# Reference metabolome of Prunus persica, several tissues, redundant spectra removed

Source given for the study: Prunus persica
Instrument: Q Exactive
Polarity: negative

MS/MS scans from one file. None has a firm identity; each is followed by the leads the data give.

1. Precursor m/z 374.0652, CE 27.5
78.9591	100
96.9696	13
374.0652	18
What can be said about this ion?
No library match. Formula candidates: C14H17NO9P-, score 0.50; C15H17ClNO8-, score 0.14.

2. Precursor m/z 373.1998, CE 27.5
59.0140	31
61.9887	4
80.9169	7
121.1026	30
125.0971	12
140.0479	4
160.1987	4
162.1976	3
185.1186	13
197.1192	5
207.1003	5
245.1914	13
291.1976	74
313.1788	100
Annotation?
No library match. No confident formula. Neutral losses: C2H4O2 to 313.1788. Fragments with one fitting formula: 125.0971 C8H13O-, 121.1026 C9H13-, 59.0140 C2H3O2-.

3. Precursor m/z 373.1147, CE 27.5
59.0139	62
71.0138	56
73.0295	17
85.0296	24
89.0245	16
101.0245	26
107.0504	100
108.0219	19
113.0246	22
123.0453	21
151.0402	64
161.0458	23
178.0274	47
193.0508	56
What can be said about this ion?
Tentative composition C16H21O10-.
Assigned peaks: 59.0139 C2H3O2-; 71.0138 C3H3O2-; 73.0295 C3H5O2-; 85.0296 C4H5O2-; 89.0245 C3H5O3-; 101.0245 C4H5O3-; 107.0504 C7H7O-; 108.0219 C6H4O2-•; 113.0246 C5H5O3-; 123.0453 C7H7O2-; 151.0402 C8H7O3-; 161.0458 C6H9O5-; 178.0274 C9H6O4-•; 193.0508 C10H9O4-

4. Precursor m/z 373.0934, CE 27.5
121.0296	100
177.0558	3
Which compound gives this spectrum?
Tentative composition C19H17O8-.
Assigned peaks: 121.0296 C7H5O2-

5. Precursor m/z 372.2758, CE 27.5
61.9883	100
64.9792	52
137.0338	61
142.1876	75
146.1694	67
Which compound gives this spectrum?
Tentative composition C20H38NO5-. Much of the strong signal is not assigned to this ion.

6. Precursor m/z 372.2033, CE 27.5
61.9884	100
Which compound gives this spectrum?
Tentative composition C18H30NO7-.

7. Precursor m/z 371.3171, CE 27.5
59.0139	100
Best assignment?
Tentative composition C22H43O4-.
Assigned peaks: 59.0139 C2H3O2-

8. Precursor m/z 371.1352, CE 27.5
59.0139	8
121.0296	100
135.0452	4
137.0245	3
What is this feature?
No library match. Formula candidates: C17H23O9-, score 0.84. The first would be C17H24O9 as [M-H]-. If C17H23O9-: fragment formulas: 121.0296 C7H5O2-, 59.0139 C2H3O2-.

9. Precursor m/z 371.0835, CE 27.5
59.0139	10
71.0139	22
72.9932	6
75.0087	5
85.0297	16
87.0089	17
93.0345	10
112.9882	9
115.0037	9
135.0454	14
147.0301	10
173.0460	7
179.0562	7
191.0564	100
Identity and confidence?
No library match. Formula candidates: C12H19O13-, score 0.82. The first would be C12H20O13 as [M-H]-. If C12H19O13-: fragment formulas: 191.0564 C7H11O6-, 179.0562 C6H11O6-, 173.0460 C7H9O5-, 147.0301 C5H7O5-, 135.0454 C8H7O2-, 115.0037 C4H3O4-, 112.9882 C4HO4-, 93.0345 C6H5O-, 87.0089 C3H3O3-, 85.0297 C4H5O2-, 75.0087 C2H3O3-, 72.9932 C2HO3-, 71.0139 C3H3O2-, 59.0139 C2H3O2-.

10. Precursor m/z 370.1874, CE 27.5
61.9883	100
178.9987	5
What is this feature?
Tentative composition C18H28NO7-.

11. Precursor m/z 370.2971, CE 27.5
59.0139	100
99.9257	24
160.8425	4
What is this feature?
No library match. Formula candidates: C21H40NO4-, score 0.53. The first would be C21H41NO4 as [M-H]-. Fragments with one fitting formula: 59.0139 C2H3O2-.

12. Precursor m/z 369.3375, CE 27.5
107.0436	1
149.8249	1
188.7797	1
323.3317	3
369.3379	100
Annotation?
Ion formula C23H45O3-; adduct and structure open.

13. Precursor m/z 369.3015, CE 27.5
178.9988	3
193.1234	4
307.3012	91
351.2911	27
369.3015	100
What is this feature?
Likely Docosanedioate, O=C(O)CCCCCCCCCCCCCCCCCCCCC(=O)O or a close isomer (C22H42O4, [M-H]-).
Structure candidates for C22H42O4 [M-H]-, most likely first: Docosanedioate, O=C(O)CCCCCCCCCCCCCCCCCCCCC(=O)O: 0.75; other: 0.25
Assigned peaks: 193.1234 C12H17O2-; 307.3012 C21H39O- loss of CH2O3; 351.2911 C22H39O3- loss of H2O; 369.3015 C22H41O4- precursor

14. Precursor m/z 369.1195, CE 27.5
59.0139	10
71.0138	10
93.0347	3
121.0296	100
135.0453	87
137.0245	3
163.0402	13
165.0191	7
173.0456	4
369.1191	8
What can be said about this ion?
C17H21O9-; most likely C17H22O9 as [M-H]-. No structure assigned.
Structure candidates for C17H22O9 [M-H]-, most likely first: CC(C)(OC1OC(COC(=O)c2ccccc2)C(O)C(O)C1O)C(=O)O (in silico): 0.16; other: 0.84
Assigned peaks: 59.0139 C2H3O2-; 71.0138 C3H3O2-; 121.0296 C7H5O2-; 135.0453 C8H7O2-; 163.0402 C9H7O3-; 165.0191 C8H5O4-; 369.1191 C17H21O9- precursor

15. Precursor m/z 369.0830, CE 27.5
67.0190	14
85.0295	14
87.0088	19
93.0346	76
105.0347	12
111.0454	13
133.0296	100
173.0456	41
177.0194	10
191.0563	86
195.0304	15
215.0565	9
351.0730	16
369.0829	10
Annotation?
[M-H]- of C16H18O10; a weak lead is O=C(C=Cc1ccc(O)c(O)c1O)OC1CC(O)(C(=O)O)CC(O)C1O or something close to it. Class: Organooxygen compounds.
Assigned peaks: 67.0190 C4H3O-; 85.0295 C4H5O2-; 87.0088 C3H3O3-; 93.0346 C6H5O-; 105.0347 C7H5O-; 111.0454 C6H7O2-; 133.0296 C8H5O2-; 173.0456 C7H9O5-; 177.0194 C9H5O4-; 191.0563 C7H11O6-; 195.0304 C9H7O5-; 215.0565 C9H11O6-; 351.0730 C16H15O9- loss of H2O; 369.0829 C16H17O10- precursor

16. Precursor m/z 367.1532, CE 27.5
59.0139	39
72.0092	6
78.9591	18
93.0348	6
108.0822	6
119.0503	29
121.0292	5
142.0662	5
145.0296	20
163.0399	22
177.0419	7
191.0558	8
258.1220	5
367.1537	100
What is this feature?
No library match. No confident formula. Fragments with one fitting formula: 142.0662 C10H8N-, 108.0822 C7H10N-, 93.0348 C6H5O-, 72.0092 C2H2NO2-, 59.0139 C2H3O2-.

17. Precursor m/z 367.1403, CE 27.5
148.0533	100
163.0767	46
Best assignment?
C18H23O8-; most likely C18H24O8 as [M-H]-. No structure assigned.
Assigned peaks: 148.0533 C9H8O2-•; 163.0767 C10H11O2-

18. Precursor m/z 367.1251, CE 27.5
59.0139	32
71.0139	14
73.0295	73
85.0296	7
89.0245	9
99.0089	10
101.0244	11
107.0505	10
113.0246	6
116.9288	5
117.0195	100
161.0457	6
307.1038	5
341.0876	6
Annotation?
Tentative composition C14H23O11-.
Assigned peaks: 59.0139 C2H3O2-; 71.0139 C3H3O2-; 73.0295 C3H5O2-; 85.0296 C4H5O2-; 89.0245 C3H5O3-; 99.0089 C4H3O3-; 101.0244 C4H5O3-; 107.0505 C7H7O-; 113.0246 C5H5O3-; 117.0195 C4H5O4-; 161.0457 C6H9O5-; 307.1038 C12H19O9- loss of C2H4O2

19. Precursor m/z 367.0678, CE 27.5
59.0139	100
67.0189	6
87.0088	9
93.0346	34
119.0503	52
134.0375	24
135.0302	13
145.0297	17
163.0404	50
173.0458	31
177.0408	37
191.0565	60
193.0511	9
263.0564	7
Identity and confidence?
Tentative composition C16H15O10-.
Assigned peaks: 59.0139 C2H3O2-; 67.0189 C4H3O-; 87.0088 C3H3O3-; 93.0346 C6H5O-; 119.0503 C8H7O-; 134.0375 C8H6O2-•; 135.0302 C4H7O5-; 145.0297 C9H5O2-; 163.0404 C9H7O3-; 173.0458 C7H9O5-; 177.0408 C6H9O6-; 193.0511 C10H9O4-; 263.0564 C13H11O6-

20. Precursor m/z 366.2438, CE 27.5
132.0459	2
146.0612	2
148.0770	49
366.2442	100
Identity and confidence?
Likely N-benzyl-3-(3,5-ditert-butyl-4-hydroxyphenyl)propanamide, CC(C)(C)c1cc(CCC(=O)NCc2ccccc2)cc(C(C)(C)C)c1O (C24H33NO2, [M-H]-).
Structure candidates for C24H33NO2 [M-H]-, most likely first: N-benzyl-3-(3,5-ditert-butyl-4-hydroxyphenyl)propanamide, CC(C)(C)c1cc(CCC(=O)NCc2ccccc2)cc(C(C)(C)C)c1O: 0.71; other: 0.29
Assigned peaks: 146.0612 C9H8NO-; 148.0770 C9H10NO-; 366.2442 C24H32NO2- precursor

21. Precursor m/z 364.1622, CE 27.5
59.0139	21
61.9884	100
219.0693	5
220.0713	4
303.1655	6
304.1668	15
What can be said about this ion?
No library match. No confident formula. Fragments with one fitting formula: 59.0139 C2H3O2-.

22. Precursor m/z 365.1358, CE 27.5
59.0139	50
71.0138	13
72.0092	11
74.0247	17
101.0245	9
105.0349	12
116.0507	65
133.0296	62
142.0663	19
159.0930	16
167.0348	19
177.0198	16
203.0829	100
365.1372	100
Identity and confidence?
C17H21N2O7-; most likely C17H22N2O7 as [M-H]-. No structure assigned. Class: Carboxylic acids and derivatives.
Structure candidates for C17H22N2O7 [M-H]-, most likely first: NC(Cc1c[nH]c2ccccc12)C(=O)OCC1OC(O)(CO)C(O)C1O: 0.10; N-(1-Deoxy-1-fructosyl)tryptophan, O=C(O)C(Cc1c[nH]c2ccccc12)NCC1(O)OC(CO)C(O)C1O: 0.07; NC(Cc1c[nH]c2ccccc12)C(=O)OCC1OC(O)C(O)C(O)C1O: 0.07; O=C(O)C(Cc1c[nH]c2ccccc12)NC1(CO)OCC(O)C(O)C1O: 0.06; NC(Cc1c[nH]c2ccccc12)C(=O)OC1(CO)OC(CO)C(O)C1O: 0.04; other: 0.66
Assigned peaks: 59.0139 C2H3O2-; 71.0138 C3H3O2-; 72.0092 C2H2NO2-; 74.0247 C2H4NO2-; 101.0245 C4H5O3-; 105.0349 C7H5O-; 116.0507 C8H6N-; 133.0296 C8H5O2-; 142.0663 C10H8N-; 159.0930 C10H11N2-; 167.0348 C8H7O4-; 177.0198 C9H5O4-; 203.0829 C11H11N2O2-; 365.1372 C17H21N2O7- precursor

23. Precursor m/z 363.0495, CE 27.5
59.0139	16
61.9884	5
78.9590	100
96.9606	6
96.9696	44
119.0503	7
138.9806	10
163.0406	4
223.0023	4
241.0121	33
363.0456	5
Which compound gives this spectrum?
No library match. Formula candidates: C13H16O10P-, score 0.28. Fragments with one fitting formula: 59.0139 C2H3O2-.

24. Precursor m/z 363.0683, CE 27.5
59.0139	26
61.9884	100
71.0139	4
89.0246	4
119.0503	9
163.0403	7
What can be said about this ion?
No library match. Formula candidates: C12H15N2O11-, score 0.82; C13H19N2O6S2-, score 0.15. If C12H15N2O11-: peaks explained: 163.0403 C9H7O3-, 119.0503 C8H7O-, 89.0246 C3H5O3-, 71.0139 C3H3O2-, 59.0139 C2H3O2-.

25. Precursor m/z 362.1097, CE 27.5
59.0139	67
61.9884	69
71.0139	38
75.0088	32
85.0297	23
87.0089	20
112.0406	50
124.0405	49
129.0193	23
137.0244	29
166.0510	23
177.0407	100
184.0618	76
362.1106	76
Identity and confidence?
Tentative composition C14H20NO10-.
Assigned peaks: 59.0139 C2H3O2-; 71.0139 C3H3O2-; 75.0088 C2H3O3-; 85.0297 C4H5O2-; 87.0089 C3H3O3-; 112.0406 C5H6NO2-; 124.0405 C6H6NO2-; 129.0193 C5H5O4-; 137.0244 C7H5O3-; 166.0510 C8H8NO3-; 177.0407 C6H9O6-; 184.0618 C8H10NO4-; 362.1106 C14H20NO10- precursor

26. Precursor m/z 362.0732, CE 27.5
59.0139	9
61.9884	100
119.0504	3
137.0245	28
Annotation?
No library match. Formula candidates: C16H17N3O3PS-, score 0.14. Fragments with one fitting formula: 59.0139 C2H3O2-.

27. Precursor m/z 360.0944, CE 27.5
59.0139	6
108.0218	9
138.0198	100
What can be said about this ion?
[M+CH3COO]- of C12H15NO8; a weak lead is p-Nitrophenyl-alpha-galactopyranoside, O=[N+]([O-])c1ccc(OC2OC(CO)C(O)C(O)C2O)cc1 or something close to it.
Structure candidates for C12H15NO8 [M+CH3COO]-, most likely first: p-Nitrophenyl-alpha-galactopyranoside, O=[N+]([O-])c1ccc(OC2OC(CO)C(O)C(O)C2O)cc1: 0.52; O=[N+]([O-])c1ccccc1OC1OC(CO)C(O)C(O)C1O: 0.24; other: 0.24
Assigned peaks: 59.0139 C2H3O2-; 138.0198 C6H4NO3-

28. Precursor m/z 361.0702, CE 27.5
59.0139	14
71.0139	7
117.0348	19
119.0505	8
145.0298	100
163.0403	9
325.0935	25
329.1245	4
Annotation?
C15H18ClO8-; most likely C15H18O8 as [M+Cl]-. No structure assigned.
Structure candidates for C15H18O8 [M+Cl]-, most likely first: O=C(C=Cc1ccc(O)cc1)OC1C(O)OC(CO)C(O)C1O: 0.21; O=C(C=Cc1ccc(O)cc1)OC1C(CO)OC(O)C(O)C1O: 0.05; other: 0.74
Assigned peaks: 59.0139 C2H3O2-; 71.0139 C3H3O2-; 117.0348 C8H5O-; 119.0505 C8H7O-; 145.0298 C9H5O2-; 163.0403 C9H7O3-; 325.0935 C15H17O8- loss of HCl

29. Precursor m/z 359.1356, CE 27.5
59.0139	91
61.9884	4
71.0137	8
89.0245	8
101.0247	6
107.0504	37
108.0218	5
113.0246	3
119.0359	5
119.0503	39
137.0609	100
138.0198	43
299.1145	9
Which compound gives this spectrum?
C16H23O9-; most likely C14H20O7 as [M+CH3COO]-. No structure assigned.
Structure candidates for C14H20O7 [M+CH3COO]-, most likely first: OCCc1ccccc1OC1OC(CO)C(O)C(O)C1O (in silico): 0.13; other: 0.87
Assigned peaks: 59.0139 C2H3O2-; 71.0137 C3H3O2-; 89.0245 C3H5O3-; 101.0247 C4H5O3-; 107.0504 C7H7O-; 119.0359 C4H7O4-; 119.0503 C8H7O-; 137.0609 C8H9O2-; 299.1145 C14H19O7- loss of C2H4O2
